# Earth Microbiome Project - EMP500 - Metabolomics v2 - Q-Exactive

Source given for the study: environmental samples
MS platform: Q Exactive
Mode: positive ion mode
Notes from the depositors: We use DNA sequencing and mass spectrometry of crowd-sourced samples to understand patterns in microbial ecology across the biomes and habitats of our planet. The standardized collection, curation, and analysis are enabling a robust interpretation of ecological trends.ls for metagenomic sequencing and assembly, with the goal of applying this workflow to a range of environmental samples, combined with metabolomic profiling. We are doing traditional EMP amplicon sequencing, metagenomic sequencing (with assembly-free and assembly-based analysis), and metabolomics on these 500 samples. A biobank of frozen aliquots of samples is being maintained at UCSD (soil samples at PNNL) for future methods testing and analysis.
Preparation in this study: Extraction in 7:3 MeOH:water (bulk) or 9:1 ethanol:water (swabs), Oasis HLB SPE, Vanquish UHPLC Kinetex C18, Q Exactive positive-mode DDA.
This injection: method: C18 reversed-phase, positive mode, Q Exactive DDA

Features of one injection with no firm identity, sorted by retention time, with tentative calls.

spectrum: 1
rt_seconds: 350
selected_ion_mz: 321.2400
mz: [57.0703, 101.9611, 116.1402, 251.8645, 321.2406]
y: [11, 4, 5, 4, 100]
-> Ion formula C18H34NaO3+; adduct and structure open. This ion alone may not settle the call.

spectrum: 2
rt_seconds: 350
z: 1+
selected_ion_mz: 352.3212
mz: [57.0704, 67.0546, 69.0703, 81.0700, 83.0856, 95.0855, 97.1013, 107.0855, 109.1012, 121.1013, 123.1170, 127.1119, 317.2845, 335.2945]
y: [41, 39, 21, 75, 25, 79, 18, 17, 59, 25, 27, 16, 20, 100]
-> Tentatively the lipid FA 22:3 (C22H38O2, [M+NH4]+). Estimated probability 0.50.
Peak assignments: 335.2945 C22H39O2+ loss of NH3; 317.2845 C22H37O+ loss of H2O + NH3; 127.1119 C8H15O+; 123.1170 C9H15+; 121.1013 C9H13+; 109.1012 C8H13+; 107.0855 C8H11+; 97.1013 C7H13+; 95.0855 C7H11+; 83.0856 C6H11+; 81.0700 C6H9+; 69.0703 C5H9+; 67.0546 C5H7+; 57.0704 C4H9+

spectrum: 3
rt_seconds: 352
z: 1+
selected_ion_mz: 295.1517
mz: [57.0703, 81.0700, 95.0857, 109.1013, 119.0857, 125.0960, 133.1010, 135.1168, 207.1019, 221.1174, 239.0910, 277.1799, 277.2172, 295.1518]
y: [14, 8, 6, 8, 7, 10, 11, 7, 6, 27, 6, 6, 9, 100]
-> Fragments with one fitting formula: 135.1168 C10H15+, 133.1010 C10H13+, 125.0960 C8H13O+, 119.0857 C9H11+, 109.1013 C8H13+, 95.0857 C7H11+, 81.0700 C6H9+, 57.0703 C4H9+. Formula candidates: C14H24NaO5+ (score 0.08, explains 81%).

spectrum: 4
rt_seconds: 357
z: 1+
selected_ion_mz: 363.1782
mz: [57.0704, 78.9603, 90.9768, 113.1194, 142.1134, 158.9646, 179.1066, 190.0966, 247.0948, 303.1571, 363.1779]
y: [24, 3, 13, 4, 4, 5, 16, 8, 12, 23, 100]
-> Tentative composition C18H28NaO6+. This ion alone may not settle the call. Estimated probability 0.57.
Peak assignments: 363.1779 C18H28NaO6+ precursor; 303.1571 C16H24NaO4+ loss of C2H4O2; 247.0948 C12H16NaO4+ loss of C6H12O2; 179.1066 C11H15O2+ loss of C7H13NaO4; 57.0704 C4H9+

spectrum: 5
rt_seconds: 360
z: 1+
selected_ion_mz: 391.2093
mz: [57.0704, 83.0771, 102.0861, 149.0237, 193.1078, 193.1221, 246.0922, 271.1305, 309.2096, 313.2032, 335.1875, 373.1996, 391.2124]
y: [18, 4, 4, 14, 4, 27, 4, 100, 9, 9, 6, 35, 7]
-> Tentative composition C20H32NaO6+. Estimated probability 0.84.
Peak assignments: 391.2124 C20H32NaO6+ precursor; 373.1996 C20H30NaO5+ loss of H2O; 271.1305 C15H20NaO3+ loss of C5H12O3; 193.1221 C12H17O2+ loss of C8H15NaO4; 193.1078 C8H17O5+ loss of C12H15NaO; 149.0237 C8H5O3+; 57.0704 C4H9+

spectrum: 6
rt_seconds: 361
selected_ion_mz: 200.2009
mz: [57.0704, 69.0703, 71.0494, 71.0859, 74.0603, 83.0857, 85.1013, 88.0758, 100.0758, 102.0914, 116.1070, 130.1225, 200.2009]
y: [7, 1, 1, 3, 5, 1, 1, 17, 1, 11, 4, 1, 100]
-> [M+H]+ of C12H25NO; probably Dodecanamide, CCCCCCCCCCCC(N)=O or a near isomer. Estimated probability 0.76.
Peak assignments: 200.2009 C12H26NO+ precursor; 130.1225 C7H16NO+ loss of C5H10; 116.1070 C6H14NO+ loss of C6H12; 102.0914 C5H12NO+ loss of C7H14; 100.0758 C5H10NO+ loss of C7H16; 88.0758 C4H10NO+ loss of C8H16; 85.1013 C6H13+ loss of C6H13NO; 83.0857 C6H11+ loss of C6H15NO; 74.0603 C3H8NO+ loss of C9H18; 71.0859 C5H11+ loss of C7H15NO; 69.0703 C5H9+ loss of C7H17NO; 57.0704 C4H9+ loss of C8H17NO
Structure candidates for C12H25NO [M+H]+, most likely first: Dodecanamide, CCCCCCCCCCCC(N)=O, p=76%; something else, p=24%

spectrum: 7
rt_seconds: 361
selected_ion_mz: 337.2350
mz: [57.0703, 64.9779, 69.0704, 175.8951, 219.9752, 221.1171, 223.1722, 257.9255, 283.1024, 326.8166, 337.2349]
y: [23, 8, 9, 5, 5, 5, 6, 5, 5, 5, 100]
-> Ion formula C18H34NaO4+; adduct and structure open. A better scan would help confirm this.

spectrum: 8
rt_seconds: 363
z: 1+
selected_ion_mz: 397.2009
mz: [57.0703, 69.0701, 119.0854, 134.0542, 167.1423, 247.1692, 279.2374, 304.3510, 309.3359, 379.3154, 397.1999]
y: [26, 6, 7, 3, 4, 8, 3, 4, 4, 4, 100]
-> Tentative composition C24H29O5+. Estimated probability 0.74.
Peak assignments: 397.1999 C24H29O5+ precursor; 247.1692 C16H23O2+ loss of C8H6O3; 167.1423 C11H19O+; 119.0854 C9H11+; 69.0701 C5H9+; 57.0703 C4H9+

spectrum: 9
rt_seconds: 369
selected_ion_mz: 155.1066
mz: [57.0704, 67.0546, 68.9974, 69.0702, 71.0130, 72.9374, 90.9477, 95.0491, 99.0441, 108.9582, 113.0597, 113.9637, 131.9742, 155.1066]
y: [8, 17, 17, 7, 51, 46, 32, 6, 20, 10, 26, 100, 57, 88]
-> Ion C9H15O2+, likely [M+H]+ of C9H14O2; structure open. Much of the strong signal is not assigned to this ion.

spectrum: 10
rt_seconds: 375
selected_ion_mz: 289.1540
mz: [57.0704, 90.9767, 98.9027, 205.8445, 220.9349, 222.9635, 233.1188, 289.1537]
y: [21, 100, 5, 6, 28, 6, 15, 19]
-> Likely inorganic or metal-containing ion. Estimated probability 0.80.

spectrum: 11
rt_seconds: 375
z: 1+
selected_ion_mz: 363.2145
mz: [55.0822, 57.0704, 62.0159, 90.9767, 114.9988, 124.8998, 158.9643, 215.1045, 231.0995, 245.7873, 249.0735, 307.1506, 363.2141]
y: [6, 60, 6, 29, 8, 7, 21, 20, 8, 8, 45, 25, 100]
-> Tentative composition C19H32NaO5+. A better scan would help confirm this. Estimated probability 0.74.
Peak assignments: 363.2141 C19H32NaO5+ precursor; 307.1506 C15H24NaO5+ loss of C4H8; 249.0735 C11H14NaO5+ loss of C8H18; 231.0995 C12H16NaO3+ loss of C7H16O2; 215.1045 C12H16NaO2+ loss of C7H16O3; 57.0704 C4H9+

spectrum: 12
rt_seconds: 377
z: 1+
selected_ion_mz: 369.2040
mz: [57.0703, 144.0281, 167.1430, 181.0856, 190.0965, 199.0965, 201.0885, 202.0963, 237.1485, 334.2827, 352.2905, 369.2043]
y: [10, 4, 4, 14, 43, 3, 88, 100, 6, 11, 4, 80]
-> Tentative composition C21H30NaO4+. This ion alone may not settle the call. Estimated probability 0.69.
Peak assignments: 369.2043 C21H30NaO4+ precursor; 237.1485 C14H21O3+ loss of C7H9NaO; 202.0963 C11H15NaO2+•; 201.0885 C11H14NaO2+ loss of C10H16O2; 181.0856 C10H13O3+ loss of C11H17NaO; 167.1430 C11H19O+; 57.0703 C4H9+

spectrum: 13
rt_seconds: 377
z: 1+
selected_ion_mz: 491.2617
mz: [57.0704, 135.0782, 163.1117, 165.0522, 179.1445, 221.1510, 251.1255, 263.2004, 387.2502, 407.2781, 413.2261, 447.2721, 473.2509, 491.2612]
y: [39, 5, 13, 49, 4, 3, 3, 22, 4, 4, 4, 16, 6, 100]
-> Tentative composition C25H40NaO8+. Estimated probability 0.81.
Peak assignments: 491.2612 C25H40NaO8+ precursor; 473.2509 C25H38NaO7+ loss of H2O; 447.2721 C24H40NaO6+ loss of CO2; 387.2502 C22H36NaO4+ loss of C3H4O4; 263.2004 C17H27O2+; 251.1255 C12H20NaO4+; 221.1510 C12H22NaO2+; 165.0522 C7H10NaO3+; 163.1117 C11H15O+; 135.0782 C7H12NaO+; 57.0704 C4H9+

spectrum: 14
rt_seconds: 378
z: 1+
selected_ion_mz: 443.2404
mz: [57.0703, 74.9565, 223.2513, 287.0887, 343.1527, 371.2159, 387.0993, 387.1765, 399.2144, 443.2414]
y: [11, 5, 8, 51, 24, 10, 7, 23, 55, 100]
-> Tentative composition C24H36NaO6+. Estimated probability 0.89.
Peak assignments: 443.2414 C24H36NaO6+ precursor; 399.2144 C22H32NaO5+ loss of C2H4O; 387.1765 C20H28NaO6+ loss of C4H8; 343.1527 C18H24NaO5+ loss of C6H12O; 287.0887 C14H16NaO5+ loss of C10H20O; 57.0703 C4H9+
Structure candidates for C24H36O6 [M+Na]+, most likely first: CC1C=C2C=CC(C)C(CCC3CC(O)CC(=O)O3)C2C(OC(=O)C(C)C(C)O)C1, p=11%; something else, p=89%

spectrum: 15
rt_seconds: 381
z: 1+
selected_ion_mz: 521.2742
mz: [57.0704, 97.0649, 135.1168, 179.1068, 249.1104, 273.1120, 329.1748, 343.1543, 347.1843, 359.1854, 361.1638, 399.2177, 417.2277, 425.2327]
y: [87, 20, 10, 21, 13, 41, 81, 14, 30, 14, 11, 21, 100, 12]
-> Ion C28H41O9+, likely [M+H]+ of C28H40O9; structure open. Estimated probability 0.86.
Peak assignments: 425.2327 C26H33O5+ loss of C2H8O4; 417.2277 C24H33O6+ loss of C4H8O3; 399.2177 C24H31O5+ loss of C4H10O4; 361.1638 C20H25O6+ loss of C8H16O3; 359.1854 C21H27O5+ loss of C7H14O4; 347.1843 C20H27O5+ loss of C8H14O4; 343.1543 C20H23O5+ loss of C8H18O4; 329.1748 C20H25O4+ loss of C8H16O5; 273.1120 C16H17O4+; 179.1068 C11H15O2+; 135.1168 C10H15+; 97.0649 C6H9O+; 57.0704 C4H9+
